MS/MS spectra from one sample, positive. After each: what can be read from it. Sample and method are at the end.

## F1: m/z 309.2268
59.0499 100 C3H7O+
117.0912 30 C6H13O2+ loss of C9H20O4
175.1328 7 C9H19O3+ loss of C6H14O3
57.0343 7 C3H5O+
291.1216 7
216.9033 6
231.1015 5
263.1276 5
203.1068 5
309.2266 4 C15H33O6+ (precursor)
249.1122 4
245.1169 4
189.0908 4
217.1221 3
ID: C15H33O6+; most likely C15H32O6 as [M+H]+. No structure assigned. This scan alone may not settle the call. tR 301 s.
Ranked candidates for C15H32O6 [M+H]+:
- PPG (5), CC(O)COC(C)COC(C)COC(C)COC(C)CO (0.30)
- CC(O)COC(C)COCC(C)OCC(C)OCC(C)O (0.22)
- something else (0.48)

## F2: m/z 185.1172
153.0545 100
153.0909 86 C9H13O2+ loss of CH4O
125.0597 84 C7H9O2+ loss of C3H8O
111.0807 61 C7H11O+ loss of C3H6O2
135.0804 54 C9H11O+ loss of CH6O2
111.0443 51 C6H7O2+ loss of C4H10O
107.0858 49 C8H11+ loss of C2H6O3
79.0548 46 C6H7+ loss of C4H10O3
93.0703 46 C7H9+ loss of C3H8O3
107.0494 41 C7H7O+ loss of C3H10O2
167.0702 37
125.0962 35 C8H13O+ loss of C2H4O2
167.1065 33 C10H15O2+ loss of H2O
139.0753 33 C8H11O2+ loss of C2H6O
ID: Ion formula C10H17O3+; adduct and structure open. tR 249 s.

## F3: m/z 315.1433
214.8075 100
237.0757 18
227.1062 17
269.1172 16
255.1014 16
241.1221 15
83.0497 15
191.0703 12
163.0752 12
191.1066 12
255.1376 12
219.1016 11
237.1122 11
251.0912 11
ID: Best ion formula, uncertain: C15H23O7+. This ion alone may not settle the call. tR 263 s.

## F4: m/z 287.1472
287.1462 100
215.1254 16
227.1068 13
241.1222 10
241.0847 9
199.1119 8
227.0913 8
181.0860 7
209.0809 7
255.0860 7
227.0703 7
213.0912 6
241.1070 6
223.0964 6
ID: Precursor loses C2H6O to 241.1070. tR 272 s.

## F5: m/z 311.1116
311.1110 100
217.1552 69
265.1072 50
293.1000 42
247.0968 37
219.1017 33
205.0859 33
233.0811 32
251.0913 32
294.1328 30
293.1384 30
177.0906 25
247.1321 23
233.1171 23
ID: Precursor loses CH2O2 to 265.1072, C2H4O2 to 251.0913, CH2O2 + H2O to 247.0968. tR 253 s.

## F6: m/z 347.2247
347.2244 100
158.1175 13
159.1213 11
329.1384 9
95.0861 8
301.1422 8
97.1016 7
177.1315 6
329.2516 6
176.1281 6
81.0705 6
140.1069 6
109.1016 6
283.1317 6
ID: Low-mass fragments fit 140.1069 C8H14NO+, 109.1016 C8H13+, 97.1016 C7H13+, 95.0861 C7H11+, 81.0705 C6H9+. tR 276 s.

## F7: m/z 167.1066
84.9602 100
167.1066 76 C10H15O2+ (precursor)
107.0858 76 C8H11+ loss of C2H4O2
149.0961 75 C10H13O+ loss of H2O
121.1013 40 C9H13+ loss of CH2O2
107.0495 37 C7H7O+ loss of C3H8O
139.0753 31 C8H11O2+ loss of C2H4
93.0703 27 C7H9+ loss of C3H6O2
102.9706 25
109.0651 24 C7H9O+ loss of C3H6O
143.9968 18
121.0650 17 C8H9O+ loss of C2H6O
79.0548 16 C6H7+ loss of C4H8O2
120.9810 16
ID: Ion formula C10H15O2+; adduct and structure open. tR 305 s.

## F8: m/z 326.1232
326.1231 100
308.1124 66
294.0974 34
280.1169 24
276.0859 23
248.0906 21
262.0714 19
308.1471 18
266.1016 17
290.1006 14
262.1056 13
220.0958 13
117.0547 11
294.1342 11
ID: Ion formula C15H20NO7+; adduct and structure open. tR 242 s.

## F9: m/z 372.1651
214.8315 100
214.8448 94
337.1281 84 C17H21O7+ loss of H2O + NH3
355.1389 59 C17H23O8+ loss of NH3
340.1018 37
354.1542 35
291.1237 33 C16H19O5+ loss of CH7NO3
354.1174 32
340.1393 32 C16H22NO7+ loss of CH4O
309.1336 29 C16H21O6+ loss of CH5NO2
319.1179 26 C17H19O6+ loss of 2 H2O + NH3
322.0930 25
231.1018 24 C14H15O3+ loss of C3H11NO5
294.0973 23 C14H16NO6+ loss of C3H10O2
ID: Best ion formula, uncertain: C17H26NO8+. tR 265 s.

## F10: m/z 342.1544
214.9752 100
342.1541 81 C16H24NO7+ (precursor)
310.1284 65 C15H20NO6+ loss of CH4O
324.1439 39 C16H22NO6+ loss of H2O
325.1285 34 C16H21O7+ loss of NH3
307.1176 30 C16H19O6+ loss of H2O + NH3
282.1329 20
264.1217 17
292.1165 16
279.1225 16 C15H19O5+ loss of CH5NO2
247.0965 15 C14H15O4+ loss of C2H9NO3
236.1286 15 C13H18NO3+ loss of C3H6O4
250.1074 13 C13H16NO4+ loss of C3H8O3
265.1069 13 C14H17O5+ loss of C2H7NO2
ID: Ion formula C16H24NO7+; adduct and structure open. tR 291 s.

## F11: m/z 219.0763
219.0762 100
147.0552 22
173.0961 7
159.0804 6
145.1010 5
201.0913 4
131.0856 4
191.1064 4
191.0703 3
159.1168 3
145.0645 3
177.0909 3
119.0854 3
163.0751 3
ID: C11H11N2O3+; most likely C11H10N2O3 as [M+H]+. No structure assigned. tR 244 s.

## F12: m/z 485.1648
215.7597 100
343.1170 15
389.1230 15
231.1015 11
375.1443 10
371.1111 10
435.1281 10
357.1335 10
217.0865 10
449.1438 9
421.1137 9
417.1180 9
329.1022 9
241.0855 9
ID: Best ion formula, uncertain: C22H29O12+. Much of the strong signal is not assigned to this ion. tR 290 s.

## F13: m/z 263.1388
263.1391 100 C14H19N2O3+ (precursor)
215.2703 13
152.0705 7 C8H10NO2+ loss of C6H9NO
189.0910 5 C12H13O2+ loss of C2H6N2O
217.0857 4 C13H13O3+ loss of CH6N2
203.1068 4 C13H15O2+ loss of CH4N2O
217.1221 4
203.0703 4 C12H11O3+ loss of C2H8N2
245.1160 3
175.0753 3 C11H11O2+ loss of C3H8N2O
245.1278 3
175.1120 2 C12H15O+ loss of C2H4N2O2
161.0959 2 C11H13O+ loss of C3H6N2O2
124.0758 2 C7H10NO+ loss of C7H9NO2
ID: Ion formula C14H19N2O3+; adduct and structure open. tR 259 s.

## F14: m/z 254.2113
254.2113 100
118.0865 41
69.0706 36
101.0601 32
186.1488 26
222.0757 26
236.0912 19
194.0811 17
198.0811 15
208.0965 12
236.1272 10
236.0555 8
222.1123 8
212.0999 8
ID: Ion formula C15H28NO2+; adduct and structure open. tR 242 s.

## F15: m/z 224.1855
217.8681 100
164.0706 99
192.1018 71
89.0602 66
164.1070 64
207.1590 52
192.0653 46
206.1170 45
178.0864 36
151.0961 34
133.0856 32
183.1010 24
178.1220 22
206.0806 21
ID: Best ion formula, uncertain: C10H26NO4+. tR 304 s.

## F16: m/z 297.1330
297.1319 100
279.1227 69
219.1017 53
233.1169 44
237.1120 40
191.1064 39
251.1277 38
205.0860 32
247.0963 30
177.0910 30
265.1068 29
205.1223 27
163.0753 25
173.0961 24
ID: Precursor loses H2O to 279.1227, CH2O2 to 251.1277, C2H4O2 to 237.1120, CH2O2 + H2O to 233.1169. Low-mass fragments fit 173.0961 C12H13O+. tR 303 s.

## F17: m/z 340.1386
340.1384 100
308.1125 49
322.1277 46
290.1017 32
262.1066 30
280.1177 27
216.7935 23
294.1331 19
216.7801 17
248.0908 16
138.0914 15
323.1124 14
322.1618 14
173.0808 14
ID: C16H22NO7+; most likely C16H21NO7 as [M+H]+. No structure assigned. tR 266 s.

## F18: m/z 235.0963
175.0865 100
235.0959 87 C13H15O4+ (precursor)
175.0753 39 C11H11O2+ loss of C2H4O2
189.0908 37 C12H13O2+ loss of CH2O2
147.0804 25 C10H11O+ loss of C3H4O3
135.1168 24 C10H15+ loss of C3O4
175.1117 21
219.1948 21
217.0856 21 C13H13O3+ loss of H2O
217.0971 20
161.0961 20 C11H13O+ loss of C2H2O3
217.1221 15
207.1013 14 C12H15O3+ loss of CO
133.1013 14 C10H13+ loss of C3H2O4
ID: Ion formula C13H15O4+; adduct and structure open. tR 244 s.

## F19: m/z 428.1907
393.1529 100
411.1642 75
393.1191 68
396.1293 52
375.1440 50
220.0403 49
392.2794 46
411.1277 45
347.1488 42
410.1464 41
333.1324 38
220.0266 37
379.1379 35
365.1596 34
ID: Best ion formula, uncertain: C20H30NO9+. tR 304 s.

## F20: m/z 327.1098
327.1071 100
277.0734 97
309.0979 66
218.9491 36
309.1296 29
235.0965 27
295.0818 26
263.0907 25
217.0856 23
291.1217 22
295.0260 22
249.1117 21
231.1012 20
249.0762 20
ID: Unassigned. tR 256 s.

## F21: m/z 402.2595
402.2628 100 C19H36N3O6+ (precursor)
231.0862 86 C10H15O6+ loss of C9H21N3
86.0969 52 C5H12N+
155.0702 45 C8H11O3+
213.0754 36 C10H13O5+ loss of C9H23N3O
229.1546 36 C11H21N2O3+ loss of C8H15NO3
146.1175 31 C7H16NO2+
211.1440 26 C11H19N2O2+ loss of C8H17NO4
195.0654 24 C10H11O4+
239.1383 22
385.1475 22
367.1384 19
257.1492 19 C12H21N2O4+ loss of C7H15NO2
137.0601 17 C8H9O2+
ID: Best ion formula, uncertain: C19H36N3O6+. tR 252 s.

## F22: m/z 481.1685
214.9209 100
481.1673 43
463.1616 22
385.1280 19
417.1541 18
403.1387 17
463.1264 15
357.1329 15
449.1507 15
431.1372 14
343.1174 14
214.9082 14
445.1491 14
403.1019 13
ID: Precursor loses 2 H2O to 445.1491, CH2O2 + H2O to 417.1541. tR 302 s.

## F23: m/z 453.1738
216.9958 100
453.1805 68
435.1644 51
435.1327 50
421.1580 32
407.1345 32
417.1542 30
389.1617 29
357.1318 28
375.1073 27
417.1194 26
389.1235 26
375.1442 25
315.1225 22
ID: Precursor loses H2O to 435.1644, 2 H2O to 417.1542. tR 280 s.

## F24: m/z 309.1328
309.1321 100 C16H21O6+ (precursor)
291.1210 66
245.1170 53 C15H17O3+ loss of CH2O2 + H2O
277.1197 52
263.1270 52
231.1014 51 C14H15O3+ loss of C2H6O3
203.1067 48 C13H15O2+ loss of C3H6O4
189.0911 40 C12H13O2+ loss of C4H8O4
249.1112 39
217.0860 35 C13H13O3+ loss of C3H8O3
273.1114 35
203.0701 35 C12H11O3+ loss of C4H10O3
277.0696 32
263.0913 30 C14H15O5+ loss of C2H6O
ID: C16H21O6+; most likely C16H20O6 as [M+H]+. No structure assigned. tR 275 s.

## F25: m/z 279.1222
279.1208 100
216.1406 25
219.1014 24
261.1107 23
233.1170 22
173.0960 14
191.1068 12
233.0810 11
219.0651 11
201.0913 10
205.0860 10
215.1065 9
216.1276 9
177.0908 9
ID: Precursor loses CH2O2 to 233.1170, C2H6O to 233.0810, C2H4O2 to 219.1014, CH2O2 + H2O to 215.1065. Low-mass fragments fit 173.0960 C12H13O+. tR 275 s.

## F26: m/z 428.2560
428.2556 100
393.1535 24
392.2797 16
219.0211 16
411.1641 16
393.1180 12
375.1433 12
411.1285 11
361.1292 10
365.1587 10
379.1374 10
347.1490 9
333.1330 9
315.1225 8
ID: Precursor loses HCl to 392.2797. tR 308 s.

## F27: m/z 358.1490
217.0706 100 C9H13O6+ loss of C7H11NO2
323.1126 58 C16H19O7+ loss of H2O + NH3
341.1227 54 C16H21O8+ loss of NH3
323.1483 40
100.1124 36
277.1074 30 C15H17O5+ loss of CH7NO3
326.1233 30 C15H20NO7+ loss of CH4O
295.1174 29 C15H19O6+ loss of CH5NO2
341.1593 24
263.0915 24 C14H15O5+ loss of C2H9NO3
305.1385 22
309.0968 21 C15H17O7+ loss of CH7NO
281.1013 21
340.1406 20 C16H22NO7+ loss of H2O
ID: Best ion formula, uncertain: C16H24NO8+. tR 294 s.

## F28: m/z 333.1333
301.1189 100
315.1230 43 C18H19O5+ loss of H2O
227.1066 42 C15H15O2+ loss of C3H6O4
287.1264 38
213.0909 36 C14H13O2+ loss of C4H8O4
273.1092 34
185.0957 29 C13H13O+ loss of C5H8O5
287.0910 28
241.1221 27 C16H17O2+ loss of C2H4O4
164.0704 23
245.1168 23 C15H17O3+ loss of C3H4O3
273.1245 22
241.0857 21 C15H13O3+ loss of C3H8O3
273.0750 21
ID: C18H21O6+; most likely C18H20O6 as [M+H]+. No structure assigned. tR 245 s.

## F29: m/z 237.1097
237.1101 100 C11H18NaO4+ (precursor)
219.1015 14
177.0909 12 C11H13O2+ loss of H5NaO2
191.1066 11
149.0962 6 C10H13O+ loss of CH5NaO3
163.0753 6 C10H11O2+ loss of CH7NaO2
173.0959 6
111.0443 5 C6H7O2+ loss of C5H11NaO2
161.0959 5 C11H13O+ loss of H5NaO3
177.0545 5
159.0805 4 C11H11O+ loss of H7NaO3
135.0805 4 C9H11O+ loss of C2H7NaO3
195.1019 4 C11H15O3+ loss of H3NaO
191.0706 4
ID: Best ion formula, uncertain: C11H18NaO4+. The call may need more than this one scan. tR 274 s.

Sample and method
Study organism: Synechococcus and Environmental
Instrument: Q-Exactive HF
Preparation in this study: DOM extracted on PPL solid phase; LC-MS/MS on Q-Exactive HF in positive mode, data-dependent MS2.
Method: Q-Exactive HF, positive mode, MS2
Title: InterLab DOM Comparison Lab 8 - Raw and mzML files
Keywords: InterLab DOM Samples
